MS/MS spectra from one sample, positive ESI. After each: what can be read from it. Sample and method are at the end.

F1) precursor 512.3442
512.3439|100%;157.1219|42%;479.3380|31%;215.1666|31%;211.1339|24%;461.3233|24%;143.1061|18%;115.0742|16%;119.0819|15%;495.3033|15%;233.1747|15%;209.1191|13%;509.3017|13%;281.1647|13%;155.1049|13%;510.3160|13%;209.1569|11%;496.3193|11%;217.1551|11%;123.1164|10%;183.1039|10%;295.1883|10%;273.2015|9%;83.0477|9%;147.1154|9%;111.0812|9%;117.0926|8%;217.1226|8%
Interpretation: Tentative composition C24H50NO10+. This scan alone may not settle the call. Elutes at 4.9 min.

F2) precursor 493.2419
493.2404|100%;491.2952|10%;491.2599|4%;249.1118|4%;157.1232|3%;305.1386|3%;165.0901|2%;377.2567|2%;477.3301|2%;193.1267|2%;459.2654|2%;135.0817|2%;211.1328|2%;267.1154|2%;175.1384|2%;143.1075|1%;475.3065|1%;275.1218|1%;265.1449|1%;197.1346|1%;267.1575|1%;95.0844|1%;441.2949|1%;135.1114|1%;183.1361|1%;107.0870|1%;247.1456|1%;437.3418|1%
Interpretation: Low-mass fragments fit 157.1232 C9H17O2+, 143.1075 C8H15O2+, 135.1114 C5H15N2O2+. Elutes at 4.9 min.

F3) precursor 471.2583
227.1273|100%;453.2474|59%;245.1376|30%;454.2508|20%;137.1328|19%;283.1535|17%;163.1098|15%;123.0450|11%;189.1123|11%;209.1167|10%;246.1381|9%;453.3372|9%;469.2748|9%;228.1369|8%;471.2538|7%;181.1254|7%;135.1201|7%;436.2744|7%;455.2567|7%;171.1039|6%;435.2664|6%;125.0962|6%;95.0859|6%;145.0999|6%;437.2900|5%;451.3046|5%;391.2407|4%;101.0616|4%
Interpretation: Tentative composition C24H39O9+. Estimated probability 0.61. Elutes at 5.0 min.
Peak assignments: m/z 95.0859 C7H11+; m/z 123.0450 C7H7O2+; m/z 125.0962 C8H13O+; m/z 137.1328 C10H17+; m/z 145.0999 C11H13+; m/z 189.1123 C9H17O4+; m/z 209.1167 C12H17O3+; m/z 227.1273 C12H19O4+; m/z 245.1376 C12H21O5+; m/z 283.1535 C15H23O5+; m/z 453.2474 C24H37O8+ loss of H2O; m/z 471.2538 C24H39O9+ precursor

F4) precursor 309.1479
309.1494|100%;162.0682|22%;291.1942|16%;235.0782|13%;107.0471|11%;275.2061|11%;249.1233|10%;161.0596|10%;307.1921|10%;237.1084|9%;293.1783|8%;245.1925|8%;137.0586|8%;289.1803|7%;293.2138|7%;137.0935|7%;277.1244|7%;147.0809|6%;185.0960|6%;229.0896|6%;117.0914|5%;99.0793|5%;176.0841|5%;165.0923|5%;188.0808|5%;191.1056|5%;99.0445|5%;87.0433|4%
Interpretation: Tentative composition C20H21O3+. Elutes at 5.0 min.

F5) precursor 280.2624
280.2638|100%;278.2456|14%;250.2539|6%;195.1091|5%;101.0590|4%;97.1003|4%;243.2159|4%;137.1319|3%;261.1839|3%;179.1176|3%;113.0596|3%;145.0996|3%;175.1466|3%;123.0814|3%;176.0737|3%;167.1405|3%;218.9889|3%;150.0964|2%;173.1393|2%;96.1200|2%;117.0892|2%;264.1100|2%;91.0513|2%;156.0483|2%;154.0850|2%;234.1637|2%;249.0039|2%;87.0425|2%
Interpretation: Tentative composition C18H34NO+. Elutes at 5.1 min.

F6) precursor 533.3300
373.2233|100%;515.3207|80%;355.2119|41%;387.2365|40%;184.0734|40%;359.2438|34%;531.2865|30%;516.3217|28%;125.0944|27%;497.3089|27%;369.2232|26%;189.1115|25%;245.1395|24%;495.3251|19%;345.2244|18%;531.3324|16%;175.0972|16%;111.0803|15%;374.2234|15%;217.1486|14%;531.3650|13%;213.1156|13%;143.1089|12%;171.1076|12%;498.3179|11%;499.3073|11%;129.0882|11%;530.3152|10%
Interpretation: Mass differences fit H2O to 515.3207, 2 H2O to 497.3089. Elutes at 5.1 min.

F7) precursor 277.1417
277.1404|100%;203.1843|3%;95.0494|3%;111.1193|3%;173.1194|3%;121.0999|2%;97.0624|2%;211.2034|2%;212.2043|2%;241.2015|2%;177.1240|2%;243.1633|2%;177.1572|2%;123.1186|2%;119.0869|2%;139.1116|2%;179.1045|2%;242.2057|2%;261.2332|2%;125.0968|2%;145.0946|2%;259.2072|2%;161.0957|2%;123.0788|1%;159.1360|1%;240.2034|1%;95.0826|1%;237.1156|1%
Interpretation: Tentative composition C14H22NaO4+. This ion alone may not settle the call. Elutes at 5.1 min.

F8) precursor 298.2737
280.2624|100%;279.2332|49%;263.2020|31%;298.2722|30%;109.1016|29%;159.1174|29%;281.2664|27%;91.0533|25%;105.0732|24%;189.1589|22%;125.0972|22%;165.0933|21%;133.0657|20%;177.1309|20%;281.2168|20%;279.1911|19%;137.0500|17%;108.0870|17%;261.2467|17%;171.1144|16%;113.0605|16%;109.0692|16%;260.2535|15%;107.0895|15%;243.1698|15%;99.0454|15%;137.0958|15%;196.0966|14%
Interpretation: The ion is C18H36NO2+. Elutes at 5.1 min.

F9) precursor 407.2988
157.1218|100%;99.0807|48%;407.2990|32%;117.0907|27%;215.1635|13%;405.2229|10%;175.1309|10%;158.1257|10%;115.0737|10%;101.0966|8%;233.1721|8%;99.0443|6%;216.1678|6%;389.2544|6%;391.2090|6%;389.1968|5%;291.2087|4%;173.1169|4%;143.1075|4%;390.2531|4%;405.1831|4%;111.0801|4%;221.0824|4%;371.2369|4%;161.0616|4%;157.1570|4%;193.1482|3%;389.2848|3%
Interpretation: Ion C21H43O7+, likely [M+H]+ of C21H42O7; structure open. Class: Organooxygen compounds. Estimated probability 0.87. Elutes at 5.1 min.
Peak assignments: m/z 99.0443 C5H7O2+; m/z 99.0807 C6H11O+; m/z 101.0966 C6H13O+; m/z 117.0907 C6H13O2+; m/z 143.1075 C8H15O2+; m/z 157.1218 C9H17O2+; m/z 173.1169 C9H17O3+; m/z 215.1635 C12H23O3+; m/z 407.2990 C21H43O7+ precursor
Chance of each structure for C21H42O7 [M+H]+: C=CCOCC(C)OCC(C)OCC(C)OCC(C)OCC(C)OCC(C)O (0.45); none of these (0.55)

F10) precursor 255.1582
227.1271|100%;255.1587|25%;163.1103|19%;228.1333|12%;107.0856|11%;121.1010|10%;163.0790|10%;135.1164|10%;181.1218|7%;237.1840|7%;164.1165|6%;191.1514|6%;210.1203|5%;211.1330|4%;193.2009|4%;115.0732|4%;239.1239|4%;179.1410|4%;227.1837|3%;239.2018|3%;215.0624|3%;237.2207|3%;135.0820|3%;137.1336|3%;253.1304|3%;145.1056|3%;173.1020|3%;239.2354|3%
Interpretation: Ion C14H23O4+, likely [M+H]+ of C14H22O4; structure open. This scan alone may not settle the call. Estimated probability 0.93. Elutes at 5.1 min.
Peak assignments: m/z 107.0856 C8H11+; m/z 121.1010 C9H13+; m/z 135.1164 C10H15+; m/z 163.1103 C11H15O+ loss of C3H8O3; m/z 181.1218 C11H17O2+ loss of C3H6O2; m/z 211.1330 C12H19O3+ loss of C2H4O; m/z 227.1271 C12H19O4+ loss of C2H4; m/z 255.1587 C14H23O4+ precursor

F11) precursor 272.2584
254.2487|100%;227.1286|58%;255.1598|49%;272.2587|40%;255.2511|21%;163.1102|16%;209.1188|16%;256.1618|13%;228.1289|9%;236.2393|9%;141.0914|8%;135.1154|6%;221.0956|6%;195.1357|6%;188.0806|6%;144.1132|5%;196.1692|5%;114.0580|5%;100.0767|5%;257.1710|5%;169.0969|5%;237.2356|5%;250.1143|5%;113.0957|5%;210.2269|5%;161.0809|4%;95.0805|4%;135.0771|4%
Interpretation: Ion C16H34NO2+, likely [M+H]+ of C16H33NO2; structure open. Much of the strong signal is not assigned to this ion. Elutes at 5.2 min.

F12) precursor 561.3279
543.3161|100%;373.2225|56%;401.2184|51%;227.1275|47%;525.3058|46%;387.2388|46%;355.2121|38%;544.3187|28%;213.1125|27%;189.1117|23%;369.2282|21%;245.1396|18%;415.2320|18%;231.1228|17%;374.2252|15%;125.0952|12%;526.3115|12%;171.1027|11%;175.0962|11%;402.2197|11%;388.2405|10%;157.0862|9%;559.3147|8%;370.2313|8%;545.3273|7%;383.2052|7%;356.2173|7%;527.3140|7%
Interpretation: Tentative composition C28H49O11+. Elutes at 5.2 min.
Peak assignments: m/z 125.0952 C8H13O+; m/z 157.0862 C8H13O3+; m/z 175.0962 C8H15O4+; m/z 189.1117 C9H17O4+; m/z 213.1125 C11H17O4+; m/z 227.1275 C12H19O4+; m/z 231.1228 C11H19O5+; m/z 245.1396 C12H21O5+; m/z 355.2121 C19H31O6+; m/z 369.2282 C20H33O6+; m/z 373.2225 C19H33O7+; m/z 383.2052 C20H31O7+; m/z 387.2388 C20H35O7+; m/z 401.2184 C20H33O8+; m/z 415.2320 C21H35O8+; m/z 525.3058 C28H45O9+ loss of 2 H2O; m/z 543.3161 C28H47O10+ loss of H2O

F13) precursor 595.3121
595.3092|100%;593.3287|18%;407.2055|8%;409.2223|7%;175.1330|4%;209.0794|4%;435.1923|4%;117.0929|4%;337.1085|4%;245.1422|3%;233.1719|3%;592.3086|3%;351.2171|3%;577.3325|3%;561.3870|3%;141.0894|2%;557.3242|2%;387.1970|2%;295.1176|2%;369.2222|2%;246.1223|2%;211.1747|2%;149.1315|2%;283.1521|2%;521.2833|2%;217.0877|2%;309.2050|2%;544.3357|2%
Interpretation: Tentative composition C29H48NaO11+. This ion alone may not settle the call. Elutes at 5.2 min.

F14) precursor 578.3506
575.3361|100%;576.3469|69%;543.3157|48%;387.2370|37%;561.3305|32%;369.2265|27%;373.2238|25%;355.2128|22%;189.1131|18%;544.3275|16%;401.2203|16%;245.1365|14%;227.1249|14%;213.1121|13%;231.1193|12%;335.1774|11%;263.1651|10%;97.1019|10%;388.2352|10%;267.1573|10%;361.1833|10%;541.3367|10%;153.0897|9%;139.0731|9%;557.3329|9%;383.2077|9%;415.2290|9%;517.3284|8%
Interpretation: Tentative composition C28H52NO11+. This scan alone may not settle the call. Elutes at 5.2 min.

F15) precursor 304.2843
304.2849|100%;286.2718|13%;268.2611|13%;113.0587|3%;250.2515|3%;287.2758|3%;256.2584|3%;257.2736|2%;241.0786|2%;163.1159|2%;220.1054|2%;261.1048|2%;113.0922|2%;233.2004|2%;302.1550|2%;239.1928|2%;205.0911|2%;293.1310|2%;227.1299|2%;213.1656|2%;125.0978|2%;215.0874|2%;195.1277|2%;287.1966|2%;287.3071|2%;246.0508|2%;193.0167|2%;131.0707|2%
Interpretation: Tentative composition C17H38NO3+. Elutes at 5.2 min.

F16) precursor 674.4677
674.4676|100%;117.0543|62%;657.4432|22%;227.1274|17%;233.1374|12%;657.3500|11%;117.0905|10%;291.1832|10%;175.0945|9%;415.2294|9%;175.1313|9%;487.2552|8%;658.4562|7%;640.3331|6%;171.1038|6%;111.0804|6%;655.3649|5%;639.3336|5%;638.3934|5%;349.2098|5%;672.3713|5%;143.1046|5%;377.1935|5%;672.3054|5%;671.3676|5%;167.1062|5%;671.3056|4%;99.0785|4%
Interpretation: Tentative composition C32H68NO13+. This ion alone may not settle the call. Estimated probability 0.51. Elutes at 5.3 min.
Peak assignments: m/z 111.0804 C7H11O+; m/z 117.0543 C5H9O3+; m/z 117.0905 C6H13O2+; m/z 167.1062 C10H15O2+; m/z 175.1313 C9H19O3+; m/z 227.1274 C12H19O4+; m/z 233.1374 C11H21O5+; m/z 291.1832 C17H25NO3+•; m/z 657.4432 C32H65O13+ loss of NH3; m/z 674.4676 C32H68NO13+ precursor

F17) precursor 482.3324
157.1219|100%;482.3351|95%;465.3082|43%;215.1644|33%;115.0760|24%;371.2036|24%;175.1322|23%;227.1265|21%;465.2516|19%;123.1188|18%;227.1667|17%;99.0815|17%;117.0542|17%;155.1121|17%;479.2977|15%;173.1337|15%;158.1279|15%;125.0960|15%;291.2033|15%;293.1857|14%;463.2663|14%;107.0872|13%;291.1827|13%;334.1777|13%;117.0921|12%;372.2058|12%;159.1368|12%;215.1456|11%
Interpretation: Ion C23H48NO9+, likely [M+NH4]+ of C23H44O9; structure open. This scan alone may not settle the call. Estimated probability 0.91. Elutes at 5.3 min.
Peak assignments: m/z 99.0815 C6H11O+; m/z 115.0760 C6H11O2+; m/z 117.0542 C5H9O3+; m/z 125.0960 C8H13O+; m/z 157.1219 C9H17O2+; m/z 159.1368 C9H19O2+; m/z 175.1322 C9H19O3+; m/z 215.1644 C12H23O3+; m/z 227.1265 C12H19O4+; m/z 227.1667 C16H21N+•; m/z 465.3082 C23H45O9+ loss of NH3; m/z 482.3351 C23H48NO9+ precursor
Chance of each structure for C23H44O9 [M+NH4]+: C=CCOCC(C)OCC(C)OCC(C)OCC(C)OCC(C)OCC(C)OCC(=O)O (in silico) (0.10); none of these (0.90)

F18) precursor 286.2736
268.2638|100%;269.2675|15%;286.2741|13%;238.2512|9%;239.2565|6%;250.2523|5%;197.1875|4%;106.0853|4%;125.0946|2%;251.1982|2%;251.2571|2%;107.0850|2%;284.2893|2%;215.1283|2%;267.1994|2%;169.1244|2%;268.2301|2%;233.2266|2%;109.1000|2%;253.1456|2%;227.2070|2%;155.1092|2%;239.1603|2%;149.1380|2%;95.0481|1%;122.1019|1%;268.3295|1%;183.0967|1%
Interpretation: Tentatively 1-aminoheptadec-3-ene-1,2-diol, CCCCCCCCCCCCCC=CC(O)C(N)O or a related isomer (C17H35NO2, [M+H]+). Estimated probability 0.51. Elutes at 5.4 min.
Peak assignments: m/z 238.2512 C16H32N+ loss of CH4O2; m/z 250.2523 C17H32N+ loss of 2 H2O; m/z 268.2638 C17H34NO+ loss of H2O; m/z 286.2741 C17H36NO2+ precursor

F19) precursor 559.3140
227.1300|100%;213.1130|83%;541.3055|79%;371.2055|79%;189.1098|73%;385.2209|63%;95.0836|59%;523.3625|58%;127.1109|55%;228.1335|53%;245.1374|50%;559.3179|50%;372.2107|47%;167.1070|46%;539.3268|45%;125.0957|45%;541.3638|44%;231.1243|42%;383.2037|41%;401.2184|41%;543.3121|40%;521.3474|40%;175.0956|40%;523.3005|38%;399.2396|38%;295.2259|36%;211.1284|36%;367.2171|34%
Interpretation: Mass differences fit H2O to 541.3055. Elutes at 5.4 min.

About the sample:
Species named by the depositors: Homo sapiens
MS platform: maXis
Preparation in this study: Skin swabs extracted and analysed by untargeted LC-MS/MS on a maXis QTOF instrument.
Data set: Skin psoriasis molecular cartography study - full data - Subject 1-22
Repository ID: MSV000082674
